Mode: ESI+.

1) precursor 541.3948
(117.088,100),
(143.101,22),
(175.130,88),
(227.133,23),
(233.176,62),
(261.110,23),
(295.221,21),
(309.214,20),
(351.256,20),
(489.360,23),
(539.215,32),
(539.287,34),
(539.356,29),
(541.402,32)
Ion formula probably C27H57O10+. A better scan would help confirm this. Much of the strong signal is not assigned to this ion. Eluted at 3.7 min.

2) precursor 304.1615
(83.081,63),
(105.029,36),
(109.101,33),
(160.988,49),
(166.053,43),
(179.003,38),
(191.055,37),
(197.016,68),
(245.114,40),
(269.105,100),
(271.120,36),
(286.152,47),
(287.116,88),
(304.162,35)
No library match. No confident formula. By mass alone: 109.101 C8H13+. Eluted at 3.4 min.

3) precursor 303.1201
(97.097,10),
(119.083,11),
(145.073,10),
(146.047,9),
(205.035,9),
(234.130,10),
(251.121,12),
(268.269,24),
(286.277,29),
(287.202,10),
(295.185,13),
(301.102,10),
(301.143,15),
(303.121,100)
Ion formula probably C15H20NaO5+. Eluted at 4.0 min.

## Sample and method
Source: Homo sapiens
MS platform: maXis
Study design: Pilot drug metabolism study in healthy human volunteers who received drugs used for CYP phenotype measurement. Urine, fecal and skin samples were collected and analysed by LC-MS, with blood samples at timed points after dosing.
Material: skin
Clinical group: healthy
Dataset: DrugMetabolism
Keywords: fecal, urine, skin, healthy subjects, drug metabolism
Repository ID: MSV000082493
